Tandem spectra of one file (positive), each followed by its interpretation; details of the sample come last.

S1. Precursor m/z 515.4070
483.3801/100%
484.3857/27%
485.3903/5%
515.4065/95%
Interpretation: Ion formula probably C33H55O4+. May be an in-source fragment. Observed at 575 s.
Assigned peaks: 483.3801: C32H51O3+ (loss of CH4O) | 515.4065: precursor

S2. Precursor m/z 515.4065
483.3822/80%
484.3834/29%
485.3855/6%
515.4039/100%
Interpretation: [M+Na]+ of C31H56O4; best candidate, uncertain: COC(C)(C)CCCC(C)(O)C1CCC2(C)C1C(O)CC1C3(C)CCC(O)C(C)(C)C3CCC12C. A better scan would help confirm this. Observed at 577 s.
Assigned peaks: 483.3822: C30H52NaO3+ (loss of CH4O) | 515.4039: precursor
Ranked candidates for C31H56O4 [M+Na]+: COC(C)(C)CCCC(C)(O)C1CCC2(C)C1C(O)CC1C3(C)CCC(O)C(C)(C)C3CCC12C (64%) | other (36%)

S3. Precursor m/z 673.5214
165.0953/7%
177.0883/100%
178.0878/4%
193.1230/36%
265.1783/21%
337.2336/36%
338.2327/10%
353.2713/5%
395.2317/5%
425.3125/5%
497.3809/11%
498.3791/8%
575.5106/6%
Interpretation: Tentative formulas, best first: C35H75N2NaO6P+ 0.08. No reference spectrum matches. Observed at 580 s.

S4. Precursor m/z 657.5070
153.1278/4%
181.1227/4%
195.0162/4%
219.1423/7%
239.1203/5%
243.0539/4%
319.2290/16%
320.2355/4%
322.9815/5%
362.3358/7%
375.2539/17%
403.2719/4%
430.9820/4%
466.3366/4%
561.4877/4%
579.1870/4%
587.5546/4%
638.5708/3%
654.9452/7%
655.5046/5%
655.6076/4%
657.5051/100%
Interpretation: Ion formula probably C39H70NaO6+. This spectrum alone may not be enough to confirm it. Observed at 583 s.

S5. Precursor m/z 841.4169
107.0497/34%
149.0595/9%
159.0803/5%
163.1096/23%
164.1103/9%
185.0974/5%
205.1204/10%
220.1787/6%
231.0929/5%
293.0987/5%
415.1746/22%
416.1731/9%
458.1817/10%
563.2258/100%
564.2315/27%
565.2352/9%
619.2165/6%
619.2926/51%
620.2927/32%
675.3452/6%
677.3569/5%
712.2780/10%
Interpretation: [M+H]+ of C49H60O12; best candidate, uncertain: CC(C)(C)c1cc(CCC(=O)OCC(COC(=O)CCc2ccc(O)cc2)(COC(=O)CCc2ccc(O)cc2)COC(=O)CCc2ccc(O)cc2)cc(C(C)(C)C)c1O. Class: Carboxylic acids and derivatives. Observed at 585 s.
Assigned peaks: 107.0497: C7H7O+ | 149.0595: C9H9O2+ | 159.0803: C11H11O+ | 185.0974: C13H13O+ | 415.1746: C23H27O7+ | 458.1817: C21H30O11+• | 563.2258: C32H35O9+ | 619.2165: C34H35O11+ | 619.2926: C36H43O9+ | 675.3452: C47H47O4+ | 677.3569: C36H53O12+
Ranked candidates for C49H60O12 [M+H]+: CC(C)(C)c1cc(CCC(=O)OCC(COC(=O)CCc2ccc(O)cc2)(COC(=O)CCc2ccc(O)cc2)COC(=O)CCc2ccc(O)cc2)cc(C(C)(C)C)c1O (61%) | other (39%)

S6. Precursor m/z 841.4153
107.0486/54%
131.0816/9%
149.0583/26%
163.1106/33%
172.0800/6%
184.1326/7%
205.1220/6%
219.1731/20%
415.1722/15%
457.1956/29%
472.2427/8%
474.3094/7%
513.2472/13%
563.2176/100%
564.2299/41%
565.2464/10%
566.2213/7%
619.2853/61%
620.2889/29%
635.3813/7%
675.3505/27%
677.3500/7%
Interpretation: Ion formula probably C49H61O12+. A better scan would help confirm this. Observed at 587 s.

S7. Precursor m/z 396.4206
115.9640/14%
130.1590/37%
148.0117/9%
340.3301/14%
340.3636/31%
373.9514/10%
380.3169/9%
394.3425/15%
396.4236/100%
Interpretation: Ion formula probably C26H54NO+. Observed at 591 s.

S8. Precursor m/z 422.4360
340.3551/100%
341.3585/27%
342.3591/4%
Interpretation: Likely N-cyclohexyldocosanamide, CCCCCCCCCCCCCCCCCCCCCC(=O)NC1CCCCC1 or a close isomer (C28H55NO, [M+H]+). Class: Fatty Acyls. Observed at 593 s.
Assigned peaks: 340.3551: C22H46NO+ (loss of C6H10)
Ranked candidates for C28H55NO [M+H]+: N-cyclohexyldocosanamide, CCCCCCCCCCCCCCCCCCCCCC(=O)NC1CCCCC1 (72%) | other (28%)

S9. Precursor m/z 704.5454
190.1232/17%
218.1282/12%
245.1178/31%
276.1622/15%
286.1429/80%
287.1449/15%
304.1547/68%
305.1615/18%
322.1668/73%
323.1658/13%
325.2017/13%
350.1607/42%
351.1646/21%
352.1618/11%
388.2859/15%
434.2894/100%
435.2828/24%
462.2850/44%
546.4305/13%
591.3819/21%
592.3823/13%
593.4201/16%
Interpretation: Ion formula probably C42H74NO7+. A better scan would help confirm this. Observed at 611 s.
Assigned peaks: 190.1232: C12H16NO+ | 245.1178: C15H17O3+ | 286.1429: C17H20NO3+ | 304.1547: C17H22NO4+ | 305.1615: C14H25O7+ | 322.1668: C17H24NO5+ | 323.1658: C21H23O3+ | 325.2017: C18H29O5+ | 350.1607: C18H24NO6+ | 388.2859: C24H38NO3+ | 434.2894: C25H40NO5+ | 462.2850: C26H40NO6+ | 546.4305: C34H58O5+•

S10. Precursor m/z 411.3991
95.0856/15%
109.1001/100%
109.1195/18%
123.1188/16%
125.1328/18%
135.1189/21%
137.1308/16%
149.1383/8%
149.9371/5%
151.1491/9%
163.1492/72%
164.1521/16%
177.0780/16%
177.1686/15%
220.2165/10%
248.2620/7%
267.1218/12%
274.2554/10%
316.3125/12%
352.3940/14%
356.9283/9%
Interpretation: Ion formula probably C30H51+. Observed at 625 s.
Assigned peaks: 95.0856: C7H11+ | 109.1001: C8H13+ | 125.1328: C9H17+ | 151.1491: C11H19+ | 163.1492: C12H19+ | 316.3125: C23H40+•

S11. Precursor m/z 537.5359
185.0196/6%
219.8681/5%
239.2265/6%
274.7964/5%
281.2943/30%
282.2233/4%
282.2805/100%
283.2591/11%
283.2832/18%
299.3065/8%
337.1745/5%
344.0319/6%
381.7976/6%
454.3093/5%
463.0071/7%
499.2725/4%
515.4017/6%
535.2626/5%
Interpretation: Likely formula C34H68N2O2 ([M+H]+, ion C34H69N2O2+). Observed at 625 s.
Assigned peaks: 281.2943: C18H37N2+ | 282.2805: C18H36NO+ | 299.3065: C18H39N2O+
Ranked candidates for C34H68N2O2 [M+H]+: N-[2-(hexadecanoylamino)ethyl]hexadecanamide, CCCCCCCCCCCCCCCC(=O)NCCNC(=O)CCCCCCCCCCCCCCC (20%) | other (80%)

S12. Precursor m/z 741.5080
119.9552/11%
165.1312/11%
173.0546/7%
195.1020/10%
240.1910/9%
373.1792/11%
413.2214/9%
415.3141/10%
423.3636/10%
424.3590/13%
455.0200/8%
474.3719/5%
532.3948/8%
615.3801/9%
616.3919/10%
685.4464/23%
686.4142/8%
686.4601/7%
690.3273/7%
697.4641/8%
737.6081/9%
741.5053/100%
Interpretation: Losses from the precursor: C4H8 to 685.4464. Low-mass fragments fit 173.0546 C6H9N2O4+. Formula: undetermined. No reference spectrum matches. Observed at 625 s.

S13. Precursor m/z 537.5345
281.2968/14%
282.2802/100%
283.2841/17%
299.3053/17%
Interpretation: Tentatively N-[2-(hexadecanoylamino)ethyl]hexadecanamide, CCCCCCCCCCCCCCCC(=O)NCCNC(=O)CCCCCCCCCCCCCCC or a related isomer (C34H68N2O2, [M+H]+). Class: Fatty Acyls. Observed at 627 s.
Assigned peaks: 281.2968: C18H37N2+ | 282.2802: C18H36NO+ | 299.3053: C18H39N2O+
Ranked candidates for C34H68N2O2 [M+H]+: N-[2-(hexadecanoylamino)ethyl]hexadecanamide, CCCCCCCCCCCCCCCC(=O)NCCNC(=O)CCCCCCCCCCCCCCC (67%) | other (33%)

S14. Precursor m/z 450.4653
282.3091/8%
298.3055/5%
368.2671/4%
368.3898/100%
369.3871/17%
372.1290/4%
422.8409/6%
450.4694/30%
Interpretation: Likely formula C30H59NO ([M+H]+, ion C30H60NO+). Class: Fatty Acyls. A better scan would help confirm this. Observed at 637 s.
Assigned peaks: 368.3898: C24H50NO+ (loss of C6H10) | 450.4694: precursor
Ranked candidates for C30H59NO [M+H]+: CCCCCCCCCCCCCCCCCCCCCCCC(=O)NC1CCCCC1 (in silico) (18%) | other (82%)

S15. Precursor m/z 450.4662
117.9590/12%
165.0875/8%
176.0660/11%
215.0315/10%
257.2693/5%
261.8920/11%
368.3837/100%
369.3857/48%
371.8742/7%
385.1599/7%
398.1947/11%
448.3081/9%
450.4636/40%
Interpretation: Ion formula probably C30H60NO+. A better scan would help confirm this. Some main peaks are unassigned, so the spectrum may be mixed. Observed at 638 s.

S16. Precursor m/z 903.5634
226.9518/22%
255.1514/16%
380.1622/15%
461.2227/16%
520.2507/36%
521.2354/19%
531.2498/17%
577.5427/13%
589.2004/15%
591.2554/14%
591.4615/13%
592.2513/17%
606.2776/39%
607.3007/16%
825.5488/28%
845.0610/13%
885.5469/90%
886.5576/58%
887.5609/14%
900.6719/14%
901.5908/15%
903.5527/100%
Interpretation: Ion formula probably C55H75N4O7+. This spectrum alone may not be enough to confirm it. Observed at 645 s.
Assigned peaks: 255.1514: C16H19N2O+ | 461.2227: C31H29N2O2+ | 520.2507: C34H34NO4+ | 521.2354: C34H33O5+ | 606.2776: C37H38N2O6+• | 607.3007: C37H41N3O5+• | 885.5469: C55H73N4O6+ (loss of H2O) | 886.5576: C55H74N4O6+•
Ranked candidates for C55H74N4O7 [M+H]+: C=Cc1c(C)c2cc3nc(c4c5nc(cc6[nH]c(cc1[nH]2)c(C)c6CC)C(C)=C5C(=O)OC4(O)C(=O)OC)C(CCC(=O)OCC=C(C)CCCC(C)CCCC(C)CCCC(C)C)C3C (8%) | CCC1=C(C)C2=NC1=CC1=C(C)C3=C(O)C(O)(C(=O)OC)C(=C4NC(=CC5=NC(=C2)C(C(C)=O)=C5C)C(C)C4CCC(=O)OCC=C(C)CCCC(C)CCCC(C)CCCC(C)C)C3=N1 (3%) | other (89%)

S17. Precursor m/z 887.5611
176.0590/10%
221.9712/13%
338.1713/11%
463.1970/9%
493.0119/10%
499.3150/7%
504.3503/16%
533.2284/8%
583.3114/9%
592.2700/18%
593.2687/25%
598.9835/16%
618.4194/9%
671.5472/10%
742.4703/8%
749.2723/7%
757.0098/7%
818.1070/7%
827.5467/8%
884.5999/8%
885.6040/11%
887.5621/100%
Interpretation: Losses from the precursor: C2H4O2 to 827.5467. Formula: undetermined. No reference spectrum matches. Observed at 652 s.

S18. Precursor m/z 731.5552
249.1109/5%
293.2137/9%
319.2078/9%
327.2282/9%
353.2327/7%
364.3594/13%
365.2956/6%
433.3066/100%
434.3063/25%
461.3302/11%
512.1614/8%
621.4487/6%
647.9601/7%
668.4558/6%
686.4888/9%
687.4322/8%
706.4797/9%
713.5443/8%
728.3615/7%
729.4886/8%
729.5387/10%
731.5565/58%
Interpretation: Tentative formulas, best first: C43H75N2O7+ 0.16. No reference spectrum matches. Observed at 661 s.

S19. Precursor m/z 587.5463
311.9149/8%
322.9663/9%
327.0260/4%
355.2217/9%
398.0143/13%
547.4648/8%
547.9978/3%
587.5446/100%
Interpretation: Ion formula C36H72N2NaO2+; adduct and structure open. Another ion of the same compound would help confirm this. Observed at 684 s.

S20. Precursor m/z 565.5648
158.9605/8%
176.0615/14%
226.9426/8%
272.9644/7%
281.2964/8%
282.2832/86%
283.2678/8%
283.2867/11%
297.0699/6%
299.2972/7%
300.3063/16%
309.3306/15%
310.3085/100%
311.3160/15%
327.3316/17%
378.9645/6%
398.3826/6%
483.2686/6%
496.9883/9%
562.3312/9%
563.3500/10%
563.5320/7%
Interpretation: Ion formula probably C36H73N2O2+. Observed at 688 s.

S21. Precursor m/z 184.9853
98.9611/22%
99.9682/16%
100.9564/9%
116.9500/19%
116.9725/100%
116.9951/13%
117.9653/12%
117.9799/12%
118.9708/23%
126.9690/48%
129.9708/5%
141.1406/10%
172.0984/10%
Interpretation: Reads as inorganic or metal-containing ion. Observed at 704 s.

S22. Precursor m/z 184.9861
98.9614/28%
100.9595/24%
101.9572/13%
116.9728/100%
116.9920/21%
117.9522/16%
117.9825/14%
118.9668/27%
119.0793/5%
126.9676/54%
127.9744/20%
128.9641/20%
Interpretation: Reads as inorganic or metal-containing ion. Observed at 710 s.

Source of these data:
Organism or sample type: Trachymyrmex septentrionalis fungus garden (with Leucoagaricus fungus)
Mass spectrometer: maXis
Setting: New York (colony collection site)
Method: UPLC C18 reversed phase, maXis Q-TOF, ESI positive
Material: fungus garden
Health: healthy
Extract: dichloromethane-methanol 2:1
Latitude and longitude as deposited: 40.89 N, 72.82 W
Project: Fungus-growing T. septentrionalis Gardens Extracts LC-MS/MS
